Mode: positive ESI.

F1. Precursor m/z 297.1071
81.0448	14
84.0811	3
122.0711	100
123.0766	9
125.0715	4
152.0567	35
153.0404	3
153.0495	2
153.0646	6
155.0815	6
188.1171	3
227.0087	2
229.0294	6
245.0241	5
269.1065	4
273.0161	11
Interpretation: Ion formula probably C12H17N4O3S+. This scan alone may not settle the call. Confidence 0.75. Observed at 1.0 min.
Fragment ions: m/z 81.0448 C4H5N2+ | m/z 122.0711 C6H8N3+ | m/z 155.0815 C7H11N2O2+ | m/z 269.1065 C11H17N4O2S+ (loss of CO)

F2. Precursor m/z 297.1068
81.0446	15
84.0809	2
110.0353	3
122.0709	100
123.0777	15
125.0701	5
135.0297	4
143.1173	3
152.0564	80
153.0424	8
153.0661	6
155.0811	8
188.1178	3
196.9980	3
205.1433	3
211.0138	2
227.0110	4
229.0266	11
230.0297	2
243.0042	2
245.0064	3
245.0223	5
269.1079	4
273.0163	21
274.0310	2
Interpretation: Ion formula probably C12H17N4O3S+. This scan alone may not settle the call. Observed at 1.0 min.

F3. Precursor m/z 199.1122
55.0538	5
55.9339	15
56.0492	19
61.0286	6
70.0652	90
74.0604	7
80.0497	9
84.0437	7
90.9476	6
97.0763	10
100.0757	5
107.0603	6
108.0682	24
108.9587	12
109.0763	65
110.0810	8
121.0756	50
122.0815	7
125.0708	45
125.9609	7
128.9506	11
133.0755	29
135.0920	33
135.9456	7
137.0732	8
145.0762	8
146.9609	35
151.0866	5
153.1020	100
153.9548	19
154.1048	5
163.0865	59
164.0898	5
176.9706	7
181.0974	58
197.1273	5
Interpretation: Likely formula C9H14N2O3 ([M+H]+, ion C9H15N2O3+). Confidence 0.78. Observed at 1.1 min.
Fragment ions: m/z 55.0538 C4H7+ | m/z 56.0492 C3H6N+ | m/z 61.0286 C2H5O2+ | m/z 70.0652 C4H8N+ | m/z 74.0604 C3H8NO+ | m/z 80.0497 C5H6N+ | m/z 84.0437 C4H6NO+ | m/z 97.0763 C5H9N2+ | m/z 100.0757 C5H10NO+ (loss of C4H5NO2) | m/z 107.0603 C6H7N2+ (loss of C3H8O3) | m/z 108.0682 C6H8N2+• | m/z 109.0763 C6H9N2+ (loss of C3H6O3) | m/z 121.0756 C7H9N2+ (loss of C2H6O3) | m/z 125.0708 C6H9N2O+ (loss of C3H6O2) | m/z 133.0755 C8H9N2+ (loss of CH6O3) | m/z 135.0920 C8H11N2+ (loss of CH2O2 + H2O) | m/z 145.0762 C9H9N2+ (loss of 3 H2O) | m/z 151.0866 C8H11N2O+ (loss of CH4O2) | m/z 153.1020 C8H13N2O+ (loss of CH2O2) | m/z 163.0865 C9H11N2O+ (loss of 2 H2O) | m/z 181.0974 C9H13N2O2+ (loss of H2O)

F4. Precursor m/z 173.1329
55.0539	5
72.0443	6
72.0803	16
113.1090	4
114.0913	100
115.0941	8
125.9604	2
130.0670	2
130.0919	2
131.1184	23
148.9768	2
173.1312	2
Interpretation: Likely formula C8H16N2O2 ([M+H]+, ion C8H17N2O2+). Class: Carboxylic acids and derivatives. Confidence 0.79. Observed at 1.1 min.
Fragment ions: m/z 55.0539 C4H7+ | m/z 72.0443 C3H6NO+ | m/z 72.0803 C4H10N+ | m/z 114.0913 C6H12NO+ (loss of C2H5NO) | m/z 131.1184 C6H15N2O+ (loss of C2H2O)

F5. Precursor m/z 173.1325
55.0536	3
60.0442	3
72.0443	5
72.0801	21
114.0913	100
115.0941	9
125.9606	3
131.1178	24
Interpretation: Likely formula C8H16N2O2 ([M+H]+, ion C8H17N2O2+). Class: Carboxylic acids and derivatives. Confidence 0.81. Observed at 1.1 min.
Fragment ions: m/z 72.0443 C3H6NO+ | m/z 72.0801 C4H10N+ | m/z 114.0913 C6H12NO+ (loss of C2H5NO) | m/z 131.1178 C6H15N2O+ (loss of C2H2O)

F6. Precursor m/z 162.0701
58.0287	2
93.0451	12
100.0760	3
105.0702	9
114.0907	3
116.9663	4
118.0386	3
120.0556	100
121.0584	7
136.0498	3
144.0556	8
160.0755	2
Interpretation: Likely formula C8H7N3O ([M+H]+, ion C8H8N3O+). Confidence 0.87. Observed at 1.2 min.
Fragment ions: m/z 93.0451 C5H5N2+ (loss of C3H3NO) | m/z 120.0556 C6H6N3+ (loss of C2H2O) | m/z 144.0556 C8H6N3+ (loss of H2O)

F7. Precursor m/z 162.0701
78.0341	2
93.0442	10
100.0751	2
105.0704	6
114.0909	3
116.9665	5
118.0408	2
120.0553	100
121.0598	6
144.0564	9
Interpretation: Likely formula C8H7N3O ([M+H]+, ion C8H8N3O+). Confidence 0.88. Observed at 1.2 min.
Fragment ions: m/z 93.0442 C5H5N2+ (loss of C3H3NO) | m/z 120.0553 C6H6N3+ (loss of C2H2O) | m/z 144.0564 C8H6N3+ (loss of H2O)

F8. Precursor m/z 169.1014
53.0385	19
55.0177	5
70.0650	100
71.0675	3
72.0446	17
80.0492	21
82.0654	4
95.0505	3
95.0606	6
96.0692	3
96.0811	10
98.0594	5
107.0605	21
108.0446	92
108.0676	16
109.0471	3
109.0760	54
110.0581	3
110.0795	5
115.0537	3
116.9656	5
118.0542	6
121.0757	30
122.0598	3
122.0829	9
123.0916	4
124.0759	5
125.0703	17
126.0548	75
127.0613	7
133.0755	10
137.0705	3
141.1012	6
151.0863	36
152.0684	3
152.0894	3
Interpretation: Likely formula C8H12N2O2 ([M+H]+, ion C8H13N2O2+). Confidence 0.82. Observed at 1.3 min.
Fragment ions: m/z 53.0385 C4H5+ | m/z 55.0177 C3H3O+ | m/z 70.0650 C4H8N+ (loss of C4H5NO2) | m/z 72.0446 C3H6NO+ (loss of C5H7NO) | m/z 80.0492 C5H6N+ (loss of C3H7NO2) | m/z 95.0606 C5H7N2+ (loss of C3H6O2) | m/z 96.0811 C6H10N+ (loss of C2H3NO2) | m/z 98.0594 C5H8NO+ (loss of C3H5NO) | m/z 107.0605 C6H7N2+ (loss of C2H6O2) | m/z 108.0446 C6H6NO+ (loss of C2H7NO) | m/z 108.0676 C6H8N2+• | m/z 109.0760 C6H9N2+ (loss of C2H4O2) | m/z 121.0757 C7H9N2+ (loss of CH4O2) | m/z 124.0759 C7H10NO+ (loss of CH3NO) | m/z 125.0703 C6H9N2O+ (loss of C2H4O) | m/z 126.0548 C6H8NO2+ (loss of C2H5N) | m/z 133.0755 C8H9N2+ (loss of 2 H2O) | m/z 141.1012 C7H13N2O+ (loss of CO) | m/z 151.0863 C8H11N2O+ (loss of H2O)

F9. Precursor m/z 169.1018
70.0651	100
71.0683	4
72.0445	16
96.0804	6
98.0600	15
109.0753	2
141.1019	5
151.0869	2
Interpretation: Likely formula C8H12N2O2 ([M+H]+, ion C8H13N2O2+). Confidence 0.87. Observed at 1.4 min.
Fragment ions: m/z 70.0651 C4H8N+ (loss of C4H5NO2) | m/z 72.0445 C3H6NO+ (loss of C5H7NO) | m/z 96.0804 C6H10N+ (loss of C2H3NO2) | m/z 98.0600 C5H8NO+ (loss of C3H5NO) | m/z 141.1019 C7H13N2O+ (loss of CO)
Candidates for C8H12N2O2 [M+H]+, with the chance of each: Cyclo(-Ala-Pro), CC1N=C(O)C2CCCN2C1=O, p=40% | something else, p=60%

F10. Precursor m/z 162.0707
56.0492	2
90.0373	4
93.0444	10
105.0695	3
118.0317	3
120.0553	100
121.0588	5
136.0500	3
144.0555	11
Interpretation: Likely formula C8H7N3O ([M+H]+, ion C8H8N3O+). Confidence 0.90. Observed at 1.4 min.
Fragment ions: m/z 93.0444 C5H5N2+ (loss of C3H3NO) | m/z 120.0553 C6H6N3+ (loss of C2H2O) | m/z 144.0555 C8H6N3+ (loss of H2O)

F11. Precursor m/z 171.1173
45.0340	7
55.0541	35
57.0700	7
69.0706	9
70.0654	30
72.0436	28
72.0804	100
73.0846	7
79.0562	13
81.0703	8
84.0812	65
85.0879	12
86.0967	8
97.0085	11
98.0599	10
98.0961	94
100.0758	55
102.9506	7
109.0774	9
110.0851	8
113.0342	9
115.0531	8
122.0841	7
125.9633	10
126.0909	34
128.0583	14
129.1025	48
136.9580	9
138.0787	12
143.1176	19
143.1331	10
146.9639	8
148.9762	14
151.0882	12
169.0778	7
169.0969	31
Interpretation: Likely formula C8H14N2O2 ([M+H]+, ion C8H15N2O2+). Confidence 0.81. Observed at 1.6 min.
Fragment ions: m/z 45.0340 C2H5O+ | m/z 55.0541 C4H7+ | m/z 57.0700 C4H9+ | m/z 69.0706 C5H9+ | m/z 70.0654 C4H8N+ | m/z 72.0436 C3H6NO+ (loss of C5H9NO) | m/z 72.0804 C4H10N+ (loss of C4H5NO2) | m/z 81.0703 C6H9+ (loss of C2H6N2O2) | m/z 84.0812 C5H10N+ (loss of C3H5NO2) | m/z 86.0967 C5H12N+ (loss of C3H3NO2) | m/z 98.0599 C5H8NO+ (loss of C3H7NO) | m/z 98.0961 C6H12N+ (loss of C2H3NO2) | m/z 100.0758 C5H10NO+ (loss of C3H5NO) | m/z 113.0342 C4H5N2O2+ (loss of C4H10) | m/z 126.0909 C7H12NO+ (loss of CH3NO) | m/z 129.1025 C6H13N2O+ (loss of C2H2O) | m/z 138.0787 C7H10N2O+• | m/z 143.1176 C7H15N2O+ (loss of CO)

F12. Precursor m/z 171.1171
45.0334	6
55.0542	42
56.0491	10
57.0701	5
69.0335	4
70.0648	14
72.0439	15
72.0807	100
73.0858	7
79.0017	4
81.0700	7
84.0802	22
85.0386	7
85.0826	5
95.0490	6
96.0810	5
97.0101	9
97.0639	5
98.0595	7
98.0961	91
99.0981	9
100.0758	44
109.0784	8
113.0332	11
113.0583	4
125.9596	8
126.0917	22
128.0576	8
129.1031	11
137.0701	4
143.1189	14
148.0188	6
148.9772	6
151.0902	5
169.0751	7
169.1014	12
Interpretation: Likely formula C8H14N2O2 ([M+H]+, ion C8H15N2O2+). Confidence 0.82. Observed at 1.6 min.
Fragment ions: m/z 45.0334 C2H5O+ | m/z 55.0542 C4H7+ | m/z 56.0491 C3H6N+ | m/z 57.0701 C4H9+ | m/z 69.0335 C4H5O+ | m/z 70.0648 C4H8N+ | m/z 72.0439 C3H6NO+ (loss of C5H9NO) | m/z 72.0807 C4H10N+ (loss of C4H5NO2) | m/z 81.0700 C6H9+ (loss of C2H6N2O2) | m/z 84.0802 C5H10N+ (loss of C3H5NO2) | m/z 85.0386 C3H5N2O+ (loss of C5H10O) | m/z 95.0490 C6H7O+ (loss of C2H8N2O) | m/z 96.0810 C6H10N+ (loss of C2H5NO2) | m/z 97.0639 C6H9O+ (loss of C2H6N2O) | m/z 98.0595 C5H8NO+ (loss of C3H7NO) | m/z 98.0961 C6H12N+ (loss of C2H3NO2) | m/z 100.0758 C5H10NO+ (loss of C3H5NO) | m/z 126.0917 C7H12NO+ (loss of CH3NO) | m/z 129.1031 C6H13N2O+ (loss of C2H2O) | m/z 137.0701 C7H9N2O+ (loss of CH6O) | m/z 143.1189 C7H15N2O+ (loss of CO)

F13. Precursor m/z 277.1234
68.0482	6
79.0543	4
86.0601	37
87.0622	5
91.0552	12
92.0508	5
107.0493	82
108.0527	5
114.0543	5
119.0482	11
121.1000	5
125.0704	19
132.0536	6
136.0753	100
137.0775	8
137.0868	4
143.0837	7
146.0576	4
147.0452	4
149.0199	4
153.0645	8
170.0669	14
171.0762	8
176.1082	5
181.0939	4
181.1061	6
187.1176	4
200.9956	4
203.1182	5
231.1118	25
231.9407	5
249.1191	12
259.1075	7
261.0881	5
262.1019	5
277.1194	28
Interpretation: Ion formula probably C14H17N2O4+. Confidence 0.80. Observed at 1.7 min.
Fragment ions: m/z 79.0543 C6H7+ | m/z 86.0601 C4H8NO+ | m/z 91.0552 C7H7+ | m/z 107.0493 C7H7O+ | m/z 114.0543 C5H8NO2+ | m/z 119.0482 C8H7O+ | m/z 121.1000 C9H13+ | m/z 125.0704 C6H9N2O+ | m/z 136.0753 C8H10NO+ | m/z 147.0452 C9H7O2+ | m/z 171.0762 C7H11N2O3+ | m/z 176.1082 C11H14NO+ | m/z 203.1182 C12H15N2O+ (loss of C2H2O3) | m/z 231.1118 C13H15N2O2+ (loss of CH2O2) | m/z 259.1075 C14H15N2O3+ (loss of H2O) | m/z 261.0881 C13H13N2O4+ (loss of CH4) | m/z 277.1194 C14H17N2O4+ (precursor)
Candidates for C14H16N2O4 [M+H]+, with the chance of each: cyclo(3-Hydroxy-Pro-Tyr), O=C1NC(Cc2ccc(O)cc2)C(=O)N2CC(O)CC12, p=12% | something else, p=88%

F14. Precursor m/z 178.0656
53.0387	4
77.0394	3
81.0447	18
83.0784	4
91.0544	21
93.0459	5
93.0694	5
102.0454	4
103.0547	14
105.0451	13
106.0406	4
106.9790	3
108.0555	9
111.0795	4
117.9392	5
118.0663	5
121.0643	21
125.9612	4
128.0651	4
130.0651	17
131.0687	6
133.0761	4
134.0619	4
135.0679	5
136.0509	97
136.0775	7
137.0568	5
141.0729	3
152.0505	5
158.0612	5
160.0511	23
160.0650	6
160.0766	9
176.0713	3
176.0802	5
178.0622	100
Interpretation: Likely formula C8H7N3O2 ([M+H]+, ion C8H8N3O2+). Confidence 0.82. Observed at 1.7 min.
Fragment ions: m/z 53.0387 C4H5+ | m/z 81.0447 C4H5N2+ (loss of C4H3NO2) | m/z 91.0544 C7H7+ (loss of CHN3O2) | m/z 105.0451 C6H5N2+ (loss of C2H3NO2) | m/z 106.0406 C5H4N3+ (loss of C3H4O2) | m/z 108.0555 C5H6N3+ (loss of C3H2O2) | m/z 121.0643 C6H7N3+• | m/z 136.0509 C6H6N3O+ (loss of C2H2O) | m/z 160.0511 C8H6N3O+ (loss of H2O) | m/z 178.0622 C8H8N3O2+ (precursor)

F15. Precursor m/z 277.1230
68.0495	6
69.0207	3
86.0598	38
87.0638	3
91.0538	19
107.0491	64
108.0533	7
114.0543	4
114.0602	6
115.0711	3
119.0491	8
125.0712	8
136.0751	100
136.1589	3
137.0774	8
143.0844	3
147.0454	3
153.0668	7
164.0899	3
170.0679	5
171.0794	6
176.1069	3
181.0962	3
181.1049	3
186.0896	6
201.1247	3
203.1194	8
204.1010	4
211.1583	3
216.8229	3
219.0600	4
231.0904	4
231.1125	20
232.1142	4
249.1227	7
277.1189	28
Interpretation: Ion formula probably C14H17N2O4+. Confidence 0.80. Observed at 1.7 min.
Fragment ions: m/z 68.0495 C4H6N+ | m/z 86.0598 C4H8NO+ | m/z 91.0538 C7H7+ | m/z 107.0491 C7H7O+ | m/z 119.0491 C8H7O+ | m/z 125.0712 C6H9N2O+ | m/z 136.0751 C8H10NO+ | m/z 153.0668 C7H9N2O2+ | m/z 171.0794 C12H11O+ | m/z 204.1010 C12H14NO2+ (loss of C2H3NO2) | m/z 231.1125 C13H15N2O2+ (loss of CH2O2) | m/z 249.1227 C13H17N2O3+ (loss of CO) | m/z 277.1189 C14H17N2O4+ (precursor)
Candidates for C14H16N2O4 [M+H]+, with the chance of each: cyclo(3-Hydroxy-Pro-Tyr), O=C1NC(Cc2ccc(O)cc2)C(=O)N2CC(O)CC12, p=12% | something else, p=88%

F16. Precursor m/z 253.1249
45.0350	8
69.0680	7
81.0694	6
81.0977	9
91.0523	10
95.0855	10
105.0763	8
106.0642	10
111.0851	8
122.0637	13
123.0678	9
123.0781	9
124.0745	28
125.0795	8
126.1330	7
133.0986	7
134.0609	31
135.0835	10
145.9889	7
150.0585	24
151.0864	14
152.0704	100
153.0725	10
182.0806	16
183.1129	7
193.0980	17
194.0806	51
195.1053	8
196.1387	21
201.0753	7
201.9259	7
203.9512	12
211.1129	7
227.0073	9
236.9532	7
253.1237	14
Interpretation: Ion formula probably C17H17O2+. The call may need more than this one scan. Some main peaks are unassigned, so the spectrum may be mixed. Observed at 1.7 min.

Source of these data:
Organism or sample type: Salinispora arenicola
MS platform: QToF Bruker Impact 2
Time: 14 days
Medium: A1 solid agar medium
Material: culture extract
Strain: SH-78
Setting: solid culture
Extract: ethyl acetate
Data set: Salinispora Arenicola Culture Solide 14 jours Acetate
MassIVE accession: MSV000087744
